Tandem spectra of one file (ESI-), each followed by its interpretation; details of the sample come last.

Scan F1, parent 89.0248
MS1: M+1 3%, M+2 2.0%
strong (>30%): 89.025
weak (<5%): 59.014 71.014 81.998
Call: C3H5O3-; most likely C3H6O3 as [M-H]-. No structure assigned. Confidence 0.82. Elutes at 14.3 min. Collision energy 40.
Peak assignments: 89.025 C3H5O3- precursor | 71.014 C3H3O2- | 59.014 C2H3O2-
Candidates for C3H6O3 [M-H]-, with the chance of each: 34% Glyceraldehyde, O=CC(O)CO | 12% 3-(hydroxymethyl)oxiran-2-ol, OCC1OC1O | 12% 2-(hydroxymethyl)oxiran-2-ol, OCC1(O)CO1 | 42% other

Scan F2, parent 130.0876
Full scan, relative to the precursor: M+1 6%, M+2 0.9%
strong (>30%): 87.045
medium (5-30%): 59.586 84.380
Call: C6H12NO2-; most likely C6H13NO2 as [M-H]-. No structure assigned. A better scan would help confirm this. Confidence 0.81. Elutes at 14.4 min. Collision energy 40.
Peak assignments: 87.045 C4H7O2-

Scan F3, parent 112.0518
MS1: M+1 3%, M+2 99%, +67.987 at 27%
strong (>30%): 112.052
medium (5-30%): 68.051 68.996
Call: C4H6N3O-; most likely C4H7N3O as [M-H]-. No structure assigned. Elutes at 14.5 min. Collision energy 40.

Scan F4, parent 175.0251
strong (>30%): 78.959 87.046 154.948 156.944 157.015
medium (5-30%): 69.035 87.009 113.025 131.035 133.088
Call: Composition C6H7O6-; not identified further. Much of the strong signal is not assigned to this ion. The spectrum may be mixed. Elutes at 14.5 min. Collision energy 40.

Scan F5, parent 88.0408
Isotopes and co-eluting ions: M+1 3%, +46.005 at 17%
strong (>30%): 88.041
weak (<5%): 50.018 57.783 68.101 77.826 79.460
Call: Composition C3H6NO2-; not identified further. A better scan would help confirm this. Elutes at 14.6 min. Collision energy 40.

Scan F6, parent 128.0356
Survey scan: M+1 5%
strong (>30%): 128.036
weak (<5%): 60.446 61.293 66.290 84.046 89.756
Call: Composition C5H6NO3-; not identified further. A better scan would help confirm this. Elutes at 14.6 min. Collision energy 40.

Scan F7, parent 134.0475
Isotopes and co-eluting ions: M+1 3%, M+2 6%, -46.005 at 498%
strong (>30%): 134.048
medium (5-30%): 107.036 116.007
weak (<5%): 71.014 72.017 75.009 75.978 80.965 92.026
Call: Composition C5H4N5-; not identified further. Elutes at 14.7 min. Collision energy 40.

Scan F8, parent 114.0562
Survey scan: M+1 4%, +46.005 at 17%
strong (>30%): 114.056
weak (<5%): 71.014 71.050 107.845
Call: C5H8NO2-; most likely C5H9NO2 as [M-H]-. No structure assigned. Confidence 0.80. Elutes at 14.9 min. Collision energy 40.
Peak assignments: 114.056 C5H8NO2- precursor | 71.050 C4H7O- | 71.014 C3H3O2-

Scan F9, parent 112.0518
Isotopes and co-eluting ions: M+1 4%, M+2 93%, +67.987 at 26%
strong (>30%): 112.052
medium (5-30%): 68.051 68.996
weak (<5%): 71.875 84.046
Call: C4H6N3O-; most likely C4H7N3O as [M-H]-. No structure assigned. Elutes at 15.1 min. Collision energy 40.

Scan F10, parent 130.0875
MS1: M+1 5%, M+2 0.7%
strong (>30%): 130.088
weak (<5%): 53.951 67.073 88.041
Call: C6H12NO2-; most likely C6H13NO2 as [M-H]-. No structure assigned. Confidence 0.88. Elutes at 15.1 min. Collision energy 40.
Peak assignments: 130.088 C6H12NO2- precursor | 88.041 C3H6NO2-

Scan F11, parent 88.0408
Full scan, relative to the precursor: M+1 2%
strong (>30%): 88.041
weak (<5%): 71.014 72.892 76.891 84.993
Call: C3H6NO2-; most likely C3H7NO2 as [M-H]-. No structure assigned. Elutes at 15.2 min. Collision energy 40.

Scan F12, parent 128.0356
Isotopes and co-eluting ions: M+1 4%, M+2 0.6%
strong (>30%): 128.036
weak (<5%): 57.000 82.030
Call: Composition C5H6NO3-; not identified further. A better scan would help confirm this. Confidence 0.98. Elutes at 15.2 min. Collision energy 40.
Peak assignments: 128.036 C5H6NO3- precursor | 82.030 C4H4NO-

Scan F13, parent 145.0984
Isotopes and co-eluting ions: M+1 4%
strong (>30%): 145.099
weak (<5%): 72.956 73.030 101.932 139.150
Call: C6H13N2O2-; most likely C6H14N2O2 as [M-H]-. No structure assigned. Elutes at 15.2 min. Collision energy 40.

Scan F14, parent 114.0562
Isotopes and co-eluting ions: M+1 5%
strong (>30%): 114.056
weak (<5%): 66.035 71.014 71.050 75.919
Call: C5H8NO2-; most likely C5H9NO2 as [M-H]-. No structure assigned. Confidence 0.74. Elutes at 15.3 min. Collision energy 40.
Peak assignments: 114.056 C5H8NO2- precursor | 71.050 C4H7O- | 71.014 C3H3O2- | 66.035 C4H4N-

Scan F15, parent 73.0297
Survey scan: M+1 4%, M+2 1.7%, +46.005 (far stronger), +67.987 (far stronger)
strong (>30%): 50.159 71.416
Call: Composition C3H5O2-; not identified further. Possibly formed in the source. Much of the strong signal is not assigned to this ion. Elutes at 15.5 min. Collision energy 40.

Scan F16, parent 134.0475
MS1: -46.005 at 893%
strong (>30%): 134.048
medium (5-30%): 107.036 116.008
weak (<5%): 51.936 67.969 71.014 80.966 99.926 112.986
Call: Composition C5H4N5-; not identified further. Elutes at 15.7 min. Collision energy 40.

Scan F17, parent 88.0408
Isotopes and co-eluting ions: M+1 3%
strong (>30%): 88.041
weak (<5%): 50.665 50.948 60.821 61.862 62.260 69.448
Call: Composition C3H6NO2-; not identified further. Possibly formed in the source. Elutes at 15.8 min. Collision energy 40.

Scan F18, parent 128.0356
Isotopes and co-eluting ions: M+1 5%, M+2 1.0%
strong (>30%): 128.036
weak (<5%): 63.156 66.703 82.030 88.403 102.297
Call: Composition C5H6NO3-; not identified further. A better scan would help confirm this. Elutes at 15.8 min. Collision energy 40.

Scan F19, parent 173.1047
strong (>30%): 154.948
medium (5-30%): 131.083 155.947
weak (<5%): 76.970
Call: Tentative composition C6H13N4O2-. A better scan would help confirm this. Much of the strong signal is not assigned to this ion. The spectrum may be mixed. Elutes at 15.8 min. Collision energy 40.

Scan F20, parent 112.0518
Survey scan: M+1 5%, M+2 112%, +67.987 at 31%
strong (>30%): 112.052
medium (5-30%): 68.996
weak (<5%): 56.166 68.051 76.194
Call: C4H6N3O-; most likely C4H7N3O as [M-H]-. No structure assigned. Elutes at 15.9 min. Collision energy 40.

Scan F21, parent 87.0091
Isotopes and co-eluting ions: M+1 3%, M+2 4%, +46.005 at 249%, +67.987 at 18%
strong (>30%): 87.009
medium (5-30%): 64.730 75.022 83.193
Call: Tentative composition C3H3O3-. A better scan would help confirm this. Elutes at 15.9 min. Collision energy 40.

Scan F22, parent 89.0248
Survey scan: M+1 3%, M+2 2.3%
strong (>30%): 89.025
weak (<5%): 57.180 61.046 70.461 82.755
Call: Composition C3H5O3-; not identified further. A better scan would help confirm this. Elutes at 15.9 min. Collision energy 40.

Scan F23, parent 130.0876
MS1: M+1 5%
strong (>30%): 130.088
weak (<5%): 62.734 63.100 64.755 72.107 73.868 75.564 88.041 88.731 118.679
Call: Composition C6H12NO2-; not identified further. A better scan would help confirm this. Elutes at 15.9 min. Collision energy 40.

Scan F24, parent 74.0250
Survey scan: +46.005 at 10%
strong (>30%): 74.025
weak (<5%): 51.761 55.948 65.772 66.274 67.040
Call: Composition C2H4NO2-; not identified further. Possibly formed in the source. Elutes at 15.9 min. Collision energy 40.

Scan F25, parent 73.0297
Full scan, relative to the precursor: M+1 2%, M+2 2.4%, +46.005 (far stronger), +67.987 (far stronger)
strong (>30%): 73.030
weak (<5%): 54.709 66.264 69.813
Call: Tentative composition C3H5O2-. A better scan would help confirm this. Elutes at 16.1 min. Collision energy 40.

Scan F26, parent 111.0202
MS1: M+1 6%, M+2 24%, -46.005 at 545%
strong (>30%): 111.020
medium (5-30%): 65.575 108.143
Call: Composition C4H3N2O2-; not identified further. A better scan would help confirm this. Elutes at 16.2 min. Collision energy 40.

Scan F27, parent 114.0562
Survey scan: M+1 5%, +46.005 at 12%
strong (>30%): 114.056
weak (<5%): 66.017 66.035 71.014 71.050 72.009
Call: C5H8NO2-; most likely C5H9NO2 as [M-H]-. No structure assigned. Confidence 0.75. Elutes at 16.5 min. Collision energy 40.
Peak assignments: 114.056 C5H8NO2- precursor | 72.009 C2H2NO2- | 71.050 C4H7O- | 71.014 C3H3O2- | 66.035 C4H4N-
Candidates for C5H9NO2 [M-H]-, with the chance of each: 33% 2-hydroxy-3-methylbut-3-enamide, C=C(C)C(O)C(N)=O | 67% other

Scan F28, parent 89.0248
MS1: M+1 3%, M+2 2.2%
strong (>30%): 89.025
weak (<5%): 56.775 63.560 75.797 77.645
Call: Tentative composition C3H5O3-. A better scan would help confirm this. Elutes at 16.5 min. Collision energy 40.

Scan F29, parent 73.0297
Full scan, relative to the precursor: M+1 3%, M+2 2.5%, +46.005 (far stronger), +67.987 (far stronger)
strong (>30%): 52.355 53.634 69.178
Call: Composition C3H5O2-; not identified further. A better scan would help confirm this. Much of the strong signal is not assigned to this ion. Elutes at 16.5 min. Collision energy 40.

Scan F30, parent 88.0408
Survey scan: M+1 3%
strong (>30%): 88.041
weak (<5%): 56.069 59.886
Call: Composition C3H6NO2-; not identified further. A better scan would help confirm this. Elutes at 16.6 min. Collision energy 40.

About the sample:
Source: Mus musculus
Mass spectrometer: Thermo Q Exactive Plus Orbitrap
Study design: Bone marrow-derived macrophages from wild-type and ApoE-knockout mice were profiled by HILIC LC-MS metabolomics to test how ApoE affects mitochondrial and central carbon metabolism. Wild-type cells were also stimulated with IL-4.
Run details: material: bone marrow-derived macrophages; treatment: untreated; genotype: wild type
Dataset: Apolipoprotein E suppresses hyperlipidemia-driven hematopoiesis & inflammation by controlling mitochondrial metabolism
